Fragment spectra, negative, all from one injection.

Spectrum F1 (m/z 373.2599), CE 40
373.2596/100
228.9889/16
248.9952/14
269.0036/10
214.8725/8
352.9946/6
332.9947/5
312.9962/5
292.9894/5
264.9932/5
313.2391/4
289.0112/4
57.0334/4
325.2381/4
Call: No formula scored well. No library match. The spectrum may be mixed. It comes off at 366 s.

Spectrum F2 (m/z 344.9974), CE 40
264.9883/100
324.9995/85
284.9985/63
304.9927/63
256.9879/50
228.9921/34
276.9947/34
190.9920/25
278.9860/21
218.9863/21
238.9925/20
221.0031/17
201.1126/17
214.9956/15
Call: No formula scored well. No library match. The spectrum may be mixed. It comes off at 367 s.

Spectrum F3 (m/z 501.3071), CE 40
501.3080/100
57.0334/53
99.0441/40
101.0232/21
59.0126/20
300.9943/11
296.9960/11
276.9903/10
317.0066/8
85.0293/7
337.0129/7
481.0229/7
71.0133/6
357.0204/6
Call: Ranked ion formulas (unconfirmed): C27H41N4O5- 0.09. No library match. The spectrum may be mixed. It comes off at 367 s.

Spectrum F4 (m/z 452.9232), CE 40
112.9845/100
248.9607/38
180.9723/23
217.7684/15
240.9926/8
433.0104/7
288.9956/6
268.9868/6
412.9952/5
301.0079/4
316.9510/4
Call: Reads as salt cluster ion (C7H7O14Na6-). A better scan would help confirm this. The spectrum may be mixed. It comes off at 367 s.

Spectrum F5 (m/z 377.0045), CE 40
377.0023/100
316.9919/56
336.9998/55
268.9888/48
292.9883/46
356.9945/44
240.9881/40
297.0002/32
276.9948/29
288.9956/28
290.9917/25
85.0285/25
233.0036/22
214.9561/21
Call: No formula scored well. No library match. The spectrum may be mixed. It comes off at 367 s.

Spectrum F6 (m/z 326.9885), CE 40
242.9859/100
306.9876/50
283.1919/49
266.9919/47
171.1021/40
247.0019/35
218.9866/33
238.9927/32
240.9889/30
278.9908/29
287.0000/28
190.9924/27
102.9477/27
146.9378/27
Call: No formula scored well. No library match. The spectrum may be mixed. It comes off at 368 s.

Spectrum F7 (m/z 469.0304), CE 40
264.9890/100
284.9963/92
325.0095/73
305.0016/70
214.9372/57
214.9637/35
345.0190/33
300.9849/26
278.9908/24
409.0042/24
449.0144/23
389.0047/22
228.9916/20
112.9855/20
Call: No formula scored well. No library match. The spectrum may be mixed. It comes off at 368 s.

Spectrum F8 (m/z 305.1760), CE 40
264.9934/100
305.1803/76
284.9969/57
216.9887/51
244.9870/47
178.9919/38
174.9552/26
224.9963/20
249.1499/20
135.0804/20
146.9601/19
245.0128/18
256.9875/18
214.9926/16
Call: No formula scored well. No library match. The spectrum may be mixed. It comes off at 368 s.

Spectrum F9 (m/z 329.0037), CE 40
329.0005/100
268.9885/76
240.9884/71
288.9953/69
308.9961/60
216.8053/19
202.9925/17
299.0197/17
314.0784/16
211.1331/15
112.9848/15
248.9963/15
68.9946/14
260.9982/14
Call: Mass differences fit HF to 308.9961. No formula scored well. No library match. The spectrum may be mixed. It comes off at 368 s.

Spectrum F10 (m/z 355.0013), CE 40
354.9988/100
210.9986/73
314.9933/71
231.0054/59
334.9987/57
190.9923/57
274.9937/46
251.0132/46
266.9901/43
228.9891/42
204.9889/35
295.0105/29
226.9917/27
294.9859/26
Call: Reads as cobalt adduct ion (CoC9H16N2O7S-). The spectrum may be mixed. It comes off at 368 s.

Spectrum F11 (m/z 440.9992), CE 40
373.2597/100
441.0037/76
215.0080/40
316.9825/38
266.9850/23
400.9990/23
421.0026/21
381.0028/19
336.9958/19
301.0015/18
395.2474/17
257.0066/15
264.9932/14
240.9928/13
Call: No formula scored well. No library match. The spectrum may be mixed. It comes off at 368 s.

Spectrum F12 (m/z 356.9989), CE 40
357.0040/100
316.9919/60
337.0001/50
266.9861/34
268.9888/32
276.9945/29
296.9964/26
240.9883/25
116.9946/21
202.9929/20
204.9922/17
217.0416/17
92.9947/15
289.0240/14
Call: Reads as metal adduct ion. The spectrum may be mixed. It comes off at 369 s.

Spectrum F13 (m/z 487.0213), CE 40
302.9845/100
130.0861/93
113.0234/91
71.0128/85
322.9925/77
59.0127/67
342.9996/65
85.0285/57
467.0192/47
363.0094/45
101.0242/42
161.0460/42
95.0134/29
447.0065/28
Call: No formula scored well. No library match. The spectrum may be mixed. It comes off at 369 s.

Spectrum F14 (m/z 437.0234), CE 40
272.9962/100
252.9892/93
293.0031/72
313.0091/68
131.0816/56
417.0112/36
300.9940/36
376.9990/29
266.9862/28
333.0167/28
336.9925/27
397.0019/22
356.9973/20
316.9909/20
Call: No formula scored well. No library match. The spectrum may be mixed. It comes off at 370 s.

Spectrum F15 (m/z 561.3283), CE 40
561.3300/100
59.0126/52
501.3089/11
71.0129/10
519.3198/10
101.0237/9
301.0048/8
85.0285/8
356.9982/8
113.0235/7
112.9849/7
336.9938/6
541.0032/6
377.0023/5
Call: No formula scored well. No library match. It comes off at 370 s.

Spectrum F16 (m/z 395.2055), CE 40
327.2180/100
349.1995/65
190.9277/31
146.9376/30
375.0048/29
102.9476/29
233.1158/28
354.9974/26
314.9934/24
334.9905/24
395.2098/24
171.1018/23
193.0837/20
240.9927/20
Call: The ion is C19H32NaO7-. This ion alone may not settle the call. The spectrum may be mixed. It comes off at 371 s.

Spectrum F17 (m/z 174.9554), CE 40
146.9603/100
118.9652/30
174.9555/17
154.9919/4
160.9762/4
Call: Reads as inorganic or metal-containing ion. A better scan would help confirm this. It comes off at 371 s.

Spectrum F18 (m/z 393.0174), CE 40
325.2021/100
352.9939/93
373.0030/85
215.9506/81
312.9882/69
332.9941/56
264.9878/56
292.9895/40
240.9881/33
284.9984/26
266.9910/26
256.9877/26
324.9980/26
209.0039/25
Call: Mass differences fit C2H4O2 to 332.9941. No formula scored well. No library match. The spectrum may be mixed. It comes off at 372 s.

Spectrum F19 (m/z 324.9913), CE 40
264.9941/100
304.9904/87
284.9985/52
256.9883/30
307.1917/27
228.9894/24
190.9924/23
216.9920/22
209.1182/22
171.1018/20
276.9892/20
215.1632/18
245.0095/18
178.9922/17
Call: No formula scored well. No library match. The spectrum may be mixed. It comes off at 372 s.

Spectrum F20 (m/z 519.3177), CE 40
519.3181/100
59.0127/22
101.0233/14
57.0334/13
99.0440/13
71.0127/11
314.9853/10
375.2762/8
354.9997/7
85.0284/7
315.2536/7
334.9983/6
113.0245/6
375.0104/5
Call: No formula scored well. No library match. It comes off at 372 s.

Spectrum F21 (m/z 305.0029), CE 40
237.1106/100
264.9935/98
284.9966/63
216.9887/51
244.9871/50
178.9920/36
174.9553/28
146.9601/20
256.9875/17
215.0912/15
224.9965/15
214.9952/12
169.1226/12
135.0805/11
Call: No formula scored well. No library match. The spectrum may be mixed. It comes off at 372 s.

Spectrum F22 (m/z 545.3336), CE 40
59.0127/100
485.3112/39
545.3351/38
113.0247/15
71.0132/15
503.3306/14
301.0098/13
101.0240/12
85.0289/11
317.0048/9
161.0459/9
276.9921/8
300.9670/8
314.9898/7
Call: Best ion formula, uncertain: C28H49O10-. A better scan would help confirm this. The spectrum may be mixed. It comes off at 373 s.
Annotated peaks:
545.3351 precursor
113.0247 C5H5O3-
101.0240 C4H5O3-
85.0289 C4H5O2-
71.0132 C3H3O2-
59.0127 C2H3O2-

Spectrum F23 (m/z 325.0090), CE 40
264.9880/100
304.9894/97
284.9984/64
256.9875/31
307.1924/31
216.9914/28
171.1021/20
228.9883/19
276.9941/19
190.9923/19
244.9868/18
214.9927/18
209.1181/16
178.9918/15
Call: No formula scored well. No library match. The spectrum may be mixed. It comes off at 373 s.

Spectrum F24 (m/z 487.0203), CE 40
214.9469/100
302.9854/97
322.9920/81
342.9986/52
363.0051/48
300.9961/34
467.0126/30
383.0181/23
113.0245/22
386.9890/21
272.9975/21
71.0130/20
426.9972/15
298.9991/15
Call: Mass differences fit C2H4O2 to 426.9972. No formula scored well. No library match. It comes off at 374 s.

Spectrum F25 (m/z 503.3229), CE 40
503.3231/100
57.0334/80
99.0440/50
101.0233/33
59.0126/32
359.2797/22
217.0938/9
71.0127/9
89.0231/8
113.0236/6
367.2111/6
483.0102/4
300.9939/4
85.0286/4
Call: No formula scored well. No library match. It comes off at 375 s.

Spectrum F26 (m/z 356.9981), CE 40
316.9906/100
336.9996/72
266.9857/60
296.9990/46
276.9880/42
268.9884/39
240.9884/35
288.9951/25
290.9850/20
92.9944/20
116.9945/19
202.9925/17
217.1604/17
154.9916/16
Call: Reads as metal adduct ion. The spectrum may be mixed. It comes off at 375 s.

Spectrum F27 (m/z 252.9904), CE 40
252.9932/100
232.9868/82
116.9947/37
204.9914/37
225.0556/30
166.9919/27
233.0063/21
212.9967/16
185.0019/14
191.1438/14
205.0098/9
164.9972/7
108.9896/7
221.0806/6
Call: Reads as copper adduct ion (CuC9H11O3Na-). The spectrum may be mixed. It comes off at 375 s.

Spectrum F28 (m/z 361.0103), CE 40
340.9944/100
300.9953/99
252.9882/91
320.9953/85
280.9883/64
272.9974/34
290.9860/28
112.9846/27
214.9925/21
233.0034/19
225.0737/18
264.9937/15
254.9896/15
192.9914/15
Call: Reads as metal adduct ion. The spectrum may be mixed. It comes off at 375 s.

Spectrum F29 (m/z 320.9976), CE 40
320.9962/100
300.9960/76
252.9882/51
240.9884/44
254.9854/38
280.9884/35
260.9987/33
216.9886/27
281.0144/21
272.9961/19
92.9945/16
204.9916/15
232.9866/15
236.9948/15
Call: Reads as metal adduct ion. The spectrum may be mixed. It comes off at 376 s.

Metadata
Species: Triticum aestivum
Instrument: Thermo Q Exactive HF-X Orbitrap
Preparation in this study: Grains (100 mg) ground in liquid nitrogen, extracted with 80% methanol, diluted to 53% methanol. Hypersil Gold C18 column, 12-min gradient, Q Exactive HF-X, positive and negative polarity.
Method: negative polarity, C18
Material: grain
Strain: Zhoumai 22
Extract: 80% methanol
Sample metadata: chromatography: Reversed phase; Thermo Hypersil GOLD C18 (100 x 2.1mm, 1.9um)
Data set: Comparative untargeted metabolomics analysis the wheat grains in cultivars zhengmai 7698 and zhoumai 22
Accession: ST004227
